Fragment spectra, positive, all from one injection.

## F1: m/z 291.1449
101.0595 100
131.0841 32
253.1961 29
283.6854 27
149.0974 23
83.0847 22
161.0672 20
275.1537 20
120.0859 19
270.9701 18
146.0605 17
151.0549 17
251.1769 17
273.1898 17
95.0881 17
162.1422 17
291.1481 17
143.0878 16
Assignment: Tentative composition C13H23O7+. Another ion of the same compound would help confirm this. Some main peaks are unassigned, so the spectrum may be mixed. Retention time: 184 s.

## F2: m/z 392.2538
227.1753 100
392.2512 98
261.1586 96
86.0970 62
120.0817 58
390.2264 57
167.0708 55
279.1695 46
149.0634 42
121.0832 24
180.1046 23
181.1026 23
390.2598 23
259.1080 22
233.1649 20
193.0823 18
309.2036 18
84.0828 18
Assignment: Tentative composition C21H34N3O4+. (p = 0.60). Retention time: 178 s.
Ranked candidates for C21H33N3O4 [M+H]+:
- 9% Leu-Phe-Leu, CC(C)CC(N)C(=O)NC(Cc1ccccc1)C(=O)NC(CC(C)C)C(=O)O
- 8% Ile-Phe-Leu, CCC(C)C(N)C(=O)NC(Cc1ccccc1)C(=O)NC(CC(C)C)C(=O)O
- 6% Leu-Phe-Ile, CCC(C)C(NC(=O)C(Cc1ccccc1)NC(=O)C(N)CC(C)C)C(=O)O
- 4% Leu-Leu-Phe, CC(C)CC(N)C(=O)NC(CC(C)C)C(=O)NC(Cc1ccccc1)C(=O)O
- 73% something else
Annotated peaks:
- m/z 392.2512 C21H34N3O4+ (precursor)
- m/z 309.2036 C16H27N3O3+•
- m/z 279.1695 C15H23N2O3+
- m/z 261.1586 C15H21N2O2+
- m/z 233.1649 C14H21N2O+
- m/z 227.1753 C12H23N2O2+
- m/z 181.1026 C14H13+
- m/z 167.0708 C9H11O3+
- m/z 120.0817 C8H10N+
- m/z 86.0970 C5H12N+

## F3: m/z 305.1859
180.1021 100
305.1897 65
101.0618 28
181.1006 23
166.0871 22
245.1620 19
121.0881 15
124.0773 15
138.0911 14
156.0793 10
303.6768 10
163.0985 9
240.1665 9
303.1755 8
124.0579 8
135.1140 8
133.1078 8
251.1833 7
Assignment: Tentative formulas, best first: C17H25N2O3+ (52% of fragment height). Retention time: 183 s.

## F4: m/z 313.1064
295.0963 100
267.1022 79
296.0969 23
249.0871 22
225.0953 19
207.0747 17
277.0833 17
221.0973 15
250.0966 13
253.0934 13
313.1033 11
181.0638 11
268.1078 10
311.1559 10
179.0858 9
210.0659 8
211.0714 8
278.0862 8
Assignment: C18H17O5+; most likely C18H16O5 as [M+H]+. No structure assigned. This scan alone may not settle the call. (p = 0.77). Retention time: 179 s.
Annotated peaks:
- m/z 295.0963 C18H15O4+ loss of H2O
- m/z 267.1022 C17H15O3+ loss of CH2O2
- m/z 221.0973 C16H13O+ loss of C2H4O4
- m/z 181.0638 C13H9O+
- m/z 179.0858 C14H11+

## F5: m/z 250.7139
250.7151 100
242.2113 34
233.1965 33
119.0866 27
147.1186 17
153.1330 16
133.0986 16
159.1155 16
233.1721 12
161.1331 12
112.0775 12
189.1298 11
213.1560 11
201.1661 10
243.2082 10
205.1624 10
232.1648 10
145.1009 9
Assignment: Unknown. Retention time: 179 s.

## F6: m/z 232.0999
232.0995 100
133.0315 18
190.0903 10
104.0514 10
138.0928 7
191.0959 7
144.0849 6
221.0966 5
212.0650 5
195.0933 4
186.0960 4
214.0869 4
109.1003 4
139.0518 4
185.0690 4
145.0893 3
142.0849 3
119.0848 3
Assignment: Tentative composition C10H18NO3S+. This scan alone may not settle the call. Retention time: 181 s.

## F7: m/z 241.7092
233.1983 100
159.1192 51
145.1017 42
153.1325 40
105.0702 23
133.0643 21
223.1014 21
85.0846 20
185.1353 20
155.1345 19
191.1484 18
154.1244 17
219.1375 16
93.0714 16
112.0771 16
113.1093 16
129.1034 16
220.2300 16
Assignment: Not annotated. Retention time: 181 s.

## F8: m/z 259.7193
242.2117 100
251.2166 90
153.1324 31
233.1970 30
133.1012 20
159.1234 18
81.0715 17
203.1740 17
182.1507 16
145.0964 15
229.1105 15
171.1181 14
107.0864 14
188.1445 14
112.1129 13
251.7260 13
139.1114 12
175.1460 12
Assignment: No annotation. Retention time: 179 s.

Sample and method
Species: Mus musculus
Mass spectrometer: maXis
Material: cecum
Title: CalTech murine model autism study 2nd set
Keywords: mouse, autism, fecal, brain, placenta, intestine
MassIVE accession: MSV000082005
